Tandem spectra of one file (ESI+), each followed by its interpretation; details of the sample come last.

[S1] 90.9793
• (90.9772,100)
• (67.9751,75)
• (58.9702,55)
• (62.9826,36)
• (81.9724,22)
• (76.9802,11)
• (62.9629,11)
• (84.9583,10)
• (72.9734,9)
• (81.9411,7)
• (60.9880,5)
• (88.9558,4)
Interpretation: Reads as inorganic or metal-containing ion. Eluted at 24.9 min.

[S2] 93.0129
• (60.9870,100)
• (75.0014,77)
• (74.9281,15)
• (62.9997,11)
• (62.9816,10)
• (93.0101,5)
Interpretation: Likely formula CH4N2OS ([M+H]+, ion CH5N2OS+). Eluted at 24.4 min.
Possible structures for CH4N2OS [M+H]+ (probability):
  hydroxythiourea, NC(=S)NO: 11%
  diazenyl-methyl-oxidosulfanium, C[S+]([O-])N=N: 7%
  hydroxy (1E)-N-aminomethanimidothioate, NN=CSO: 4%
  hydroxy carbamimidothioate, N=C(N)SO: 3%
  methoxysulfanyldiazene, COSN=N: 3%
  none of these: 72%

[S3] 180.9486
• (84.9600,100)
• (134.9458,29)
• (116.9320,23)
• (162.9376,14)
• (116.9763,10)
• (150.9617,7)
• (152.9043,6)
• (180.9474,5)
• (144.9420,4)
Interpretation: Reads as inorganic or metal-containing ion. Eluted at 22.1 min.

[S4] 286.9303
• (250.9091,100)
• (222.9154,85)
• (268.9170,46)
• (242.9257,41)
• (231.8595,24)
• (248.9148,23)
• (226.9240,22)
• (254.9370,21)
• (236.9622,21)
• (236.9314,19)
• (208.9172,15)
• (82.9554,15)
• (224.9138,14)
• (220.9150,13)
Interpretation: Losses from the precursor: H2O to 268.9170, 2 H2O to 250.9091, CH2O2 + H2O to 222.9154. No formula scored well. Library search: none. Eluted at 18.4 min.

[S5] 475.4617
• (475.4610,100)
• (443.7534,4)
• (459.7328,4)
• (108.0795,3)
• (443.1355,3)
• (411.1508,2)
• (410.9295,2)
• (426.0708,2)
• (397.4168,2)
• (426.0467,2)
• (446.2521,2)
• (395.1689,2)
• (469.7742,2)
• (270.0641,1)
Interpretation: Tentative composition C29H60N2NaO+. Another ion of the same compound would help confirm this. Eluted at 18.0 min.

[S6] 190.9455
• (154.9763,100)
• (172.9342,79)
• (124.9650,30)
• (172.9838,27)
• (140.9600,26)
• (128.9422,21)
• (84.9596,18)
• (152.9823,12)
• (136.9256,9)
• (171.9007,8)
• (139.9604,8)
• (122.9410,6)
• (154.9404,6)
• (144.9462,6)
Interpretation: Reads as inorganic or metal-containing ion. Eluted at 24.9 min.

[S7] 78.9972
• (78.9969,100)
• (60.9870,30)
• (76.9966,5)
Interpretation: Reads as inorganic or metal-containing ion. This scan alone may not settle the call. Eluted at 21.8 min.

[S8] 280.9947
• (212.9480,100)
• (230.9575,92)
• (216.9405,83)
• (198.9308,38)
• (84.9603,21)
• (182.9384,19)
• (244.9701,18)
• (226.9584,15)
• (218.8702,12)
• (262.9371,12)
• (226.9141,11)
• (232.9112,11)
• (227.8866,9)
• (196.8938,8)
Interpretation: Reads as inorganic or metal-containing ion. Eluted at 19.6 min.

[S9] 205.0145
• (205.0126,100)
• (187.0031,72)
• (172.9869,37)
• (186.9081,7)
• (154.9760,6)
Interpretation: Tentative composition C5H8NaO7+. The selected precursor is its M+2 isotope peak. Eluted at 19.0 min.

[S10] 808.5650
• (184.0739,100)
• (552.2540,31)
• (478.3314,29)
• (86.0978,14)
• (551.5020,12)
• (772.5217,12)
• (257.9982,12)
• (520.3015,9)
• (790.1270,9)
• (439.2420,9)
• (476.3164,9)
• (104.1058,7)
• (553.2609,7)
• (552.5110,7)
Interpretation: No formula scored well. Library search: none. Eluted at 18.1 min.

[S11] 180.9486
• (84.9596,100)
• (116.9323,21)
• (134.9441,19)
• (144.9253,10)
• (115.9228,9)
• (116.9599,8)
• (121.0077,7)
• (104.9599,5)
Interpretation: Reads as inorganic or metal-containing ion. Eluted at 21.1 min.

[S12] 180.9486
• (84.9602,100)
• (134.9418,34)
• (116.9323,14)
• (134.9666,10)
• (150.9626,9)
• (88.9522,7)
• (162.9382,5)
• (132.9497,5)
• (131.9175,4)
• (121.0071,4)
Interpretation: Reads as inorganic or metal-containing ion. Eluted at 20.6 min.

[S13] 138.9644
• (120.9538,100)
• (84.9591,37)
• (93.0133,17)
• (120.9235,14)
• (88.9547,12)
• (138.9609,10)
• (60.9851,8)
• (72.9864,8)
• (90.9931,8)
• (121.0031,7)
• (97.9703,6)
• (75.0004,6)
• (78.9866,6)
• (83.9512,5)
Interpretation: Reads as inorganic or metal-containing ion. Eluted at 24.8 min.

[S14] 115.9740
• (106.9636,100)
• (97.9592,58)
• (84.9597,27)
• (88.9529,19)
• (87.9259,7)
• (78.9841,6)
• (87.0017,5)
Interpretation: Reads as inorganic or metal-containing ion. Eluted at 20.4 min.

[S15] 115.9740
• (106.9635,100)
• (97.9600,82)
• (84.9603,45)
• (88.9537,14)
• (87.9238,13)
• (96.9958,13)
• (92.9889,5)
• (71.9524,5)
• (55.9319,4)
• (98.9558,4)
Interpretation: Reads as inorganic or metal-containing ion. Eluted at 21.5 min.

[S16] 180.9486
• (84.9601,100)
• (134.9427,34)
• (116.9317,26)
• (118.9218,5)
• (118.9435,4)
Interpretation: Reads as inorganic or metal-containing ion. Eluted at 23.7 min.

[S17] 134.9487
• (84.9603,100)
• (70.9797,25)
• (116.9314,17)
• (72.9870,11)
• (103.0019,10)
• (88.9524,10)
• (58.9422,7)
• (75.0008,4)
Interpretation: Reads as inorganic or metal-containing ion. Eluted at 18.9 min.

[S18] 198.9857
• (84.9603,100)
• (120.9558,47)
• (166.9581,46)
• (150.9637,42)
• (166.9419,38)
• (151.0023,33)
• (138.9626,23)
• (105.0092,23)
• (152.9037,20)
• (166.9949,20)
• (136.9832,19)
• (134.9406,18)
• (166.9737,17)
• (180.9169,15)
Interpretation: Reads as inorganic or metal-containing ion. This scan alone may not settle the call. Eluted at 18.7 min.

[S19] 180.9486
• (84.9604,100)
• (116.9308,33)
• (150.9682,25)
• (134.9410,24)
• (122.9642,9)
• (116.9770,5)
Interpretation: Reads as inorganic or metal-containing ion. Eluted at 23.2 min.

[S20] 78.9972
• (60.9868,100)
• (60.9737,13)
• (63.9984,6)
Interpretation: Reads as inorganic or metal-containing ion. Eluted at 21.3 min.

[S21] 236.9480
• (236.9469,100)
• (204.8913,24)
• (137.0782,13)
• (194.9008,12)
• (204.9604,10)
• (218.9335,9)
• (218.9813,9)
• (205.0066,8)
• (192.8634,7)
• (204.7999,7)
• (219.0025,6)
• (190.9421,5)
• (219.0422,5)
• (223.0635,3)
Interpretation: Losses from the precursor: C3H6 to 194.9008, CH2O2 to 190.9421. No formula scored well. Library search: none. Eluted at 18.9 min.

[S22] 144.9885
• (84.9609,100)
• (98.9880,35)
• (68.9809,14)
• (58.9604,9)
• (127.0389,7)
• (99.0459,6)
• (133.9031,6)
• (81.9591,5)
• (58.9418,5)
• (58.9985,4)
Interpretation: Reads as inorganic or metal-containing ion. Eluted at 24.8 min.

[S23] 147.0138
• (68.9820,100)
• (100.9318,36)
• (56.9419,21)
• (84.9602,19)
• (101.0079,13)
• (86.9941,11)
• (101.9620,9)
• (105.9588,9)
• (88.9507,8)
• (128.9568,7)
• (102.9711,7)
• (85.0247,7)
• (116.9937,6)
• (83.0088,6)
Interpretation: Reads as inorganic or metal-containing ion. Eluted at 24.9 min.

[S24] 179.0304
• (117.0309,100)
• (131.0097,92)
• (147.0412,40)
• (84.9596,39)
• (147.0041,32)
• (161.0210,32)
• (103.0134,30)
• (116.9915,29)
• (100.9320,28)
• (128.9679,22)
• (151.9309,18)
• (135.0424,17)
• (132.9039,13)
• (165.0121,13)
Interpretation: Losses from the precursor: CH4O to 147.0041. No formula scored well. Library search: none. Eluted at 18.6 min.

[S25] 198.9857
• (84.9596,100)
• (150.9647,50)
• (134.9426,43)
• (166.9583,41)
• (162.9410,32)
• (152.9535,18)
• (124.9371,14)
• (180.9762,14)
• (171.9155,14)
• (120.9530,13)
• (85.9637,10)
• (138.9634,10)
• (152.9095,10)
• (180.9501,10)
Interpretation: Reads as inorganic or metal-containing ion. Eluted at 24.9 min.

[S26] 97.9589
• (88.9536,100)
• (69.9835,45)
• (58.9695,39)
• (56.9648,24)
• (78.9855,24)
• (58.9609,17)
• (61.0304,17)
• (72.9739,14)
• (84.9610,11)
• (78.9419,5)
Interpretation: Reads as inorganic or metal-containing ion. Eluted at 23.2 min.

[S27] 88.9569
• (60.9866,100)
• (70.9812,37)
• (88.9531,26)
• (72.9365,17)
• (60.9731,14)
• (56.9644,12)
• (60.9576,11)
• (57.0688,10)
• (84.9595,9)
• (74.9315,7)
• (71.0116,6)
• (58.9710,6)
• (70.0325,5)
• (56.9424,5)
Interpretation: Reads as inorganic or metal-containing ion. Eluted at 24.8 min.

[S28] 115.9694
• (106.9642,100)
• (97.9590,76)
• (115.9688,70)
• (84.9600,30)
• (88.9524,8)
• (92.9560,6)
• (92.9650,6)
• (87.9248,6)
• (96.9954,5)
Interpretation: Reads as inorganic or metal-containing ion. Eluted at 24.8 min.

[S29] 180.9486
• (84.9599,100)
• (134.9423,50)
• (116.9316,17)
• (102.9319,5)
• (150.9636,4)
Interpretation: Reads as inorganic or metal-containing ion. Eluted at 24.2 min.

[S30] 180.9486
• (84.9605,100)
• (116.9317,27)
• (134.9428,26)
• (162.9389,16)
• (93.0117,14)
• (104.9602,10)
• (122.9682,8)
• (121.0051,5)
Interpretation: Reads as inorganic or metal-containing ion. Eluted at 19.5 min.

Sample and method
Mass spectrometer: 6545 Q-TOF LC/MS
Run type: blank
Data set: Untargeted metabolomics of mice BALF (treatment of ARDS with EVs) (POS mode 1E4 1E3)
Keywords: BALF, Mouse, ARDS, lung inflammation, Extracellular vesicles
Repository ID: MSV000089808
